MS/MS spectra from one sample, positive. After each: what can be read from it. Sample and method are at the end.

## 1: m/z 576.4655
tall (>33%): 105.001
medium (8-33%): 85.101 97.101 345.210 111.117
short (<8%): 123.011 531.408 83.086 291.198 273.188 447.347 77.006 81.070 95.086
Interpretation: Ion C32H66NO5S+, likely [M+NH4]+ of C32H62O5S; structure open. Likely class: Carboxylic acids and derivatives. It comes off at 396 s.
Assigned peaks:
m/z 77.006 C2H5OS+
m/z 83.086 C6H11+
m/z 85.101 C6H13+
m/z 97.101 C7H13+
m/z 105.001 C3H5O2S+
m/z 111.117 C8H15+
m/z 123.011 C3H7O3S+
m/z 273.188 C15H29O2S+
m/z 291.198 C15H31O3S+
m/z 531.408 C30H59O5S+ (loss of C2H7N)
Candidates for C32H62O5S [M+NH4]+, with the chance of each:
0.19 CCCCCCCCCCCCCCOC(=O)CCS(=O)CCC(=O)OCCCCCCCCCCCC (in silico)
0.81 other

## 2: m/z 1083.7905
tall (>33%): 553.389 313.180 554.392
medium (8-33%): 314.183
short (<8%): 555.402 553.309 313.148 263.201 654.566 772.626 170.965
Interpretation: Composition C60H116NaO10S2+; not identified further. Another ion of the same compound would help confirm this. Much of the strong signal is not assigned to this ion. It comes off at 397 s.

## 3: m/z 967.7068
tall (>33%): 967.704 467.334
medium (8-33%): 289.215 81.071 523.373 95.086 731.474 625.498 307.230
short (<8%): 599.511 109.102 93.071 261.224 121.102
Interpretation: Small ions: 109.102 C8H13+, 93.071 C7H9+. It comes off at 401 s.

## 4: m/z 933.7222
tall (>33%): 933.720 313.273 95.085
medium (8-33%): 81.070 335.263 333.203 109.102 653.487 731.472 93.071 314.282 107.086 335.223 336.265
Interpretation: Small ions: 107.086 C8H11+, 95.085 C7H11+, 81.070 C6H9+. It comes off at 402 s.

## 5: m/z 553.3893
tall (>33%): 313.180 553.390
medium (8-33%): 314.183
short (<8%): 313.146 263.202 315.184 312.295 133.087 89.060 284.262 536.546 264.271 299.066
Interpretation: Ion C30H58NaO5S+, likely [M+Na]+ of C30H58O5S; structure open. It comes off at 402 s.
Assigned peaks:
m/z 263.202 C17H27O2+
m/z 313.146 C14H26NaO4S+
m/z 313.180 C15H30NaO3S+
m/z 553.390 precursor
Candidates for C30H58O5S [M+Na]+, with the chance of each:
0.37 Didodecyl 3,3'-sulphinylbispropionate, CCCCCCCCCCCCOC(=O)CC[S+]([O-])CCC(=O)OCCCCCCCCCCCC
0.63 other

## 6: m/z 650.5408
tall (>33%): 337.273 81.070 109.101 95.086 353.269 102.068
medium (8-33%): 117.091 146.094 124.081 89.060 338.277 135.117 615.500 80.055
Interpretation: Small ions: 135.117 C10H15+, 117.091 C6H13O2+, 109.101 C8H13+, 95.086 C7H11+, 89.060 C4H9O2+, 81.070 C6H9+. It comes off at 402 s.

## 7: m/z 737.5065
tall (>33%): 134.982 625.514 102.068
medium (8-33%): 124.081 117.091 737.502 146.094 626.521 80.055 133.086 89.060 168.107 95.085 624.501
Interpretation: Tentative composition C40H75NaO8P+. Another ion of the same compound would help confirm this. It comes off at 404 s.
Assigned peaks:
m/z 95.085 C7H11+
m/z 117.091 C6H13O2+
m/z 134.982 CH5NaO4P+
m/z 737.502 precursor

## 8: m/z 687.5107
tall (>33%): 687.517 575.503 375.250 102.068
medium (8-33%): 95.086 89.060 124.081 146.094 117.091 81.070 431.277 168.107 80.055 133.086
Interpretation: Small ions: 133.086 C6H13O3+, 117.091 C6H13O2+, 95.086 C7H11+, 89.060 C4H9O2+, 81.070 C6H9+. It comes off at 404 s.

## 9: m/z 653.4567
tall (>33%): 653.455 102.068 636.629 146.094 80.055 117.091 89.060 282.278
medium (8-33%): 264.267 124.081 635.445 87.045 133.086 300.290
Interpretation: Losses from the precursor: H2O to 635.445. Small ions: 133.086 C6H13O3+, 117.091 C6H13O2+, 89.060 C4H9O2+. It comes off at 404 s.

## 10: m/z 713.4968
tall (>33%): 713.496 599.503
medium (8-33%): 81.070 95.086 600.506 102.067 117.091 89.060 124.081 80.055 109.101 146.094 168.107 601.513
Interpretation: Small ions: 117.091 C6H13O2+, 109.101 C8H13+, 95.086 C7H11+, 89.060 C4H9O2+, 81.070 C6H9+. It comes off at 405 s.

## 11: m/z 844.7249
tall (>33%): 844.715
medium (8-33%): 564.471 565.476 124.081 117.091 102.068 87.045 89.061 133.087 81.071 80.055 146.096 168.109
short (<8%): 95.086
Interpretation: Small ions: 117.091 C6H13O2+. It comes off at 406 s.

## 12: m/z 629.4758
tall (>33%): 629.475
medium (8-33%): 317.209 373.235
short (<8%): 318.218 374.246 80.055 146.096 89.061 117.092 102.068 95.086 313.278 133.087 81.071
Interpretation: Tentative composition C37H66NaO6+. It comes off at 407 s.
Assigned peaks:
m/z 81.071 C6H9+
m/z 95.086 C7H11+
m/z 117.092 C6H13O2+
m/z 317.209 C18H30NaO3+
m/z 318.218 C20H30O3+•
m/z 373.235 C21H34NaO4+
m/z 629.475 precursor

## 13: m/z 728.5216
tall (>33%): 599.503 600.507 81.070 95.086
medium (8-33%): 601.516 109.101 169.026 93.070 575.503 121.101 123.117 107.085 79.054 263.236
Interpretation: Tentative composition C40H75NO8P+. It comes off at 408 s.
Assigned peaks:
m/z 79.054 C6H7+
m/z 81.070 C6H9+
m/z 93.070 C7H9+
m/z 95.086 C7H11+
m/z 107.085 C8H11+
m/z 109.101 C8H13+
m/z 121.101 C9H13+
m/z 123.117 C9H15+
m/z 169.026 C4H10O5P+
m/z 263.236 C18H31O+
m/z 575.503 C37H67O4+
m/z 599.503 C39H67O4+
m/z 601.516 C39H69O4+

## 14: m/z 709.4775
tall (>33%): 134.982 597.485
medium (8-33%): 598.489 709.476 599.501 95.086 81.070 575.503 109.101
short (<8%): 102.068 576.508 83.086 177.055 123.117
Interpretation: [M+Na]+ of C38H71O8P; a weak lead is CCCCCC=CCC=CCCCCCCCCCC(=O)OC(COC(=O)CCCCCCCCCCCCC)COP(=O)(O)OC or something close to it. Likely class: Glycerophospholipids. It comes off at 409 s.
Assigned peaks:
m/z 81.070 C6H9+
m/z 83.086 C6H11+
m/z 95.086 C7H11+
m/z 109.101 C8H13+
m/z 123.117 C9H15+
m/z 134.982 CH5NaO4P+
m/z 177.055 C10H9O3+
m/z 599.501 C37H68NaO4+
m/z 709.476 precursor
Candidates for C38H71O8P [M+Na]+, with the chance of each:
0.21 CCCCCC=CCC=CCCCCCCCC(=O)OC(COC(=O)CCCCCCCCCCCCCCC)COP(=O)(O)OC
0.04 CCCC=CCC=CCCCCCCCC(=O)OC(COC(=O)CCCCCCCCCCCCCCCCC)COP(=O)(O)OC
0.03 CCCCCC=CCC=CCCCCCCCCCC(=O)OC(COC(=O)CCCCCCCCCCCCC)COP(=O)(O)OC
0.03 CCCCCCC=CCC=CCCCCCCCC(=O)OC(COC(=O)CCCCCCCCCCCCCC)COP(=O)(O)OC
0.69 other

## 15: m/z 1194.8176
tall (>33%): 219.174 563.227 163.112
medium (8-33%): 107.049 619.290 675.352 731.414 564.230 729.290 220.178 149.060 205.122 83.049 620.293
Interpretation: [M+NH4]+ of C73H108O12, probably Antioxidant 1010, CC(C)(C)c1cc(CCC(=O)OCC(COC(=O)CCc2cc(C(C)(C)C)c(O)c(C(C)(C)C)c2)(COC(=O)CCc2cc(C(C)(C)C)c(O)c(C(C)(C)C)c2)COC(=O)CCc2cc(C(C)(C)C)c(O)c(C(C)(C)C)c2)cc(C(C)(C)C)c1O. It comes off at 410 s.
Assigned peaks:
m/z 83.049 C5H7O+
m/z 107.049 C7H7O+ hydroxybenzyl
m/z 149.060 C9H9O2+
m/z 163.112 C11H15O+
m/z 205.122 C13H17O2+
m/z 219.174 C15H23O+ (piece *Cc1cc(C(C)(C)C)c(O)c(C(C)(C)C)c1)
m/z 675.352 C40H51O9+
m/z 729.290 C41H45O12+
m/z 731.414 C44H59O9+
Candidates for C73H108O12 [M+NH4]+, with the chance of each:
0.84 Antioxidant 1010, CC(C)(C)c1cc(CCC(=O)OCC(COC(=O)CCc2cc(C(C)(C)C)c(O)c(C(C)(C)C)c2)(COC(=O)CCc2cc(C(C)(C)C)c(O)c(C(C)(C)C)c2)COC(=O)CCc2cc(C(C)(C)C)c(O)c(C(C)(C)C)c2)cc(C(C)(C)C)c1O
0.16 other

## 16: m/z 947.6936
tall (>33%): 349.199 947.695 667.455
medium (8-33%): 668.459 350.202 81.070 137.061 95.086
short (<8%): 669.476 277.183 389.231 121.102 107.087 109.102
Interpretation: Small ions: 95.086 C7H11+, 81.070 C6H9+. It comes off at 413 s.

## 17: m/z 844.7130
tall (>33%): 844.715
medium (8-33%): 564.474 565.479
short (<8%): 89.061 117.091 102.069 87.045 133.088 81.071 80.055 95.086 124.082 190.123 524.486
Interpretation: Small ions: 117.091 C6H13O2+, 95.086 C7H11+, 81.071 C6H9+. It comes off at 413 s.

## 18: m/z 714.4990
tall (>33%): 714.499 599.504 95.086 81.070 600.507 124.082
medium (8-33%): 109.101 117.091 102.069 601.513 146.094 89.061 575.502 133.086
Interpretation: Small ions: 133.086 C6H13O3+, 117.091 C6H13O2+, 109.101 C8H13+, 95.086 C7H11+, 81.070 C6H9+. It comes off at 413 s.

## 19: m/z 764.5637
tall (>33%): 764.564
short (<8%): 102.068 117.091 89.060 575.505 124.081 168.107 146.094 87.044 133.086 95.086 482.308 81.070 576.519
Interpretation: Probably HexCer 36:2;O3, C42H79NO9, as [M+Na]+. A better scan would help confirm this. It comes off at 414 s.
Assigned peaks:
m/z 81.070 C6H9+
m/z 87.044 C4H7O2+
m/z 95.086 C7H11+
m/z 117.091 C6H13O2+
m/z 146.094 C8H13NNa+
m/z 482.308 C24H45NNaO7+
m/z 575.505 C37H67O4+
m/z 576.519 C33H70NO6+
m/z 764.564 precursor

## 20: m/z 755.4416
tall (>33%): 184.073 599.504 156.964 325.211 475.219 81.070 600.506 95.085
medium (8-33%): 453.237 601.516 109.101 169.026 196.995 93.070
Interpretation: Small ions: 109.101 C8H13+, 95.085 C7H11+, 93.070 C7H9+, 81.070 C6H9+. It comes off at 414 s.

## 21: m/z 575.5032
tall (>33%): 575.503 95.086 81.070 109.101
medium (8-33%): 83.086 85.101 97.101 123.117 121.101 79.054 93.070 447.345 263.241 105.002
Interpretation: Tentative composition C37H67O4+. It comes off at 414 s.
Assigned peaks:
m/z 79.054 C6H7+
m/z 81.070 C6H9+
m/z 83.086 C6H11+
m/z 85.101 C6H13+
m/z 93.070 C7H9+
m/z 95.086 C7H11+
m/z 97.101 C7H13+
m/z 109.101 C8H13+
m/z 121.101 C9H13+
m/z 123.117 C9H15+
m/z 447.345 C28H47O4+
m/z 575.503 precursor

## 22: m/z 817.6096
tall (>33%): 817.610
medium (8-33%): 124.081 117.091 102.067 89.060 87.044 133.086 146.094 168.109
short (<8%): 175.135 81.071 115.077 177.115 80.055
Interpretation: Small ions: 133.086 C6H13O3+, 117.091 C6H13O2+, 89.060 C4H9O2+, 87.044 C4H7O2+. It comes off at 415 s.

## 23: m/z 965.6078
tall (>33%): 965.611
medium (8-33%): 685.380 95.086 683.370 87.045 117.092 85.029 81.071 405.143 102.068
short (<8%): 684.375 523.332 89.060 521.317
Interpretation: Tentative composition C51H91NaO13P+. A better scan would help confirm this. It comes off at 415 s.
Assigned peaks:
m/z 81.071 C6H9+
m/z 85.029 C4H5O2+
m/z 87.045 C4H7O2+
m/z 95.086 C7H11+
m/z 405.143 C19H27NaO6P+
m/z 965.611 precursor

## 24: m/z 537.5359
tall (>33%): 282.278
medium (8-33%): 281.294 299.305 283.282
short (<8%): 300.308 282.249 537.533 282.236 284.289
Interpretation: [M+H]+ of C34H68N2O2; a weak lead is N-[2-(hexadecanoylamino)ethyl]hexadecanamide, CCCCCCCCCCCCCCCC(=O)NCCNC(=O)CCCCCCCCCCCCCCC or something close to it. Likely class: Fatty Acyls. It comes off at 416 s.
Assigned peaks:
m/z 281.294 C18H37N2+
m/z 282.278 C18H36NO+
m/z 299.305 C18H39N2O+
m/z 537.533 precursor
Candidates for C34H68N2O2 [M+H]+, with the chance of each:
0.68 N-[2-(hexadecanoylamino)ethyl]hexadecanamide, CCCCCCCCCCCCCCCC(=O)NCCNC(=O)CCCCCCCCCCCCCCC
0.32 other

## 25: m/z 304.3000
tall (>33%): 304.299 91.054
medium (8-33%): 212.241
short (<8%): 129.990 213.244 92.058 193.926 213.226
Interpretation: [M]+ of C21H38N; probably Benzododecinium, CCCCCCCCCCCC[N+](C)(C)Cc1ccccc1 or a near isomer. Likely class: Benzene and substituted derivatives. A better scan would help confirm this. It comes off at 417 s.
Assigned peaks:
m/z 91.054 C7H7+
m/z 304.299 precursor
Candidates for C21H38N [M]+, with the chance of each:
0.90 Benzododecinium, CCCCCCCCCCCC[N+](C)(C)Cc1ccccc1
0.10 other

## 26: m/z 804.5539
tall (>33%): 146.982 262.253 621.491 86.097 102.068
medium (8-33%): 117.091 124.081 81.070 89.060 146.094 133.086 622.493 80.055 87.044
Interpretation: Tentatively the lipid PC 36:4 (C44H80NO8P, [M+Na]+). A better scan would help confirm this. It comes off at 418 s.
Assigned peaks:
m/z 81.070 C6H9+
m/z 86.097 C5H12N+
m/z 87.044 C4H7O2+
m/z 117.091 C6H13O2+
m/z 146.094 C8H13NNa+
m/z 146.982 C2H5NaO4P+
m/z 262.253 C18H32N+

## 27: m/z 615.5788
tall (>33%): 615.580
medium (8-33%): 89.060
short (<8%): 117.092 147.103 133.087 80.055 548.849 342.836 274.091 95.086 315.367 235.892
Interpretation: [M+Na]+ of C38H76N2O2; probably CCCCCCCCCCCCCCCCCC(=O)NCCNC(=O)CCCCCCCCCCCCCCCCC or a near isomer. Likely class: Fatty Acyls. Another ion of the same compound would help confirm this. It comes off at 419 s.
Assigned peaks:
m/z 95.086 C7H11+
m/z 117.092 C6H13O2+
m/z 615.580 precursor

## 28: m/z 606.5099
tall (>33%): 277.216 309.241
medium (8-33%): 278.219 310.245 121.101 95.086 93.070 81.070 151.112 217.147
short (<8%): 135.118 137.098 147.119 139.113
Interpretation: Ion C37H68NO5+, likely [M+NH4]+ of C37H64O5; structure open. Likely class: Glycerolipids. It comes off at 420 s.
Assigned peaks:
m/z 81.070 C6H9+
m/z 93.070 C7H9+
m/z 95.086 C7H11+
m/z 121.101 C9H13+
m/z 151.112 C10H15O+
m/z 277.216 C18H29O2+
m/z 309.241 C19H33O3+

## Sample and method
Species: Zea mays with Bacillus subtilis
Mass spectrometer: Q-Exactive
Preparation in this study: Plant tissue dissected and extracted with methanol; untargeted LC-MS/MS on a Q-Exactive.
Extract: methanol
Material: corn plant tissue
Treatment: Bacillus subtilis inoculation
Study: Corn-Bacillus Interaction V
Accession: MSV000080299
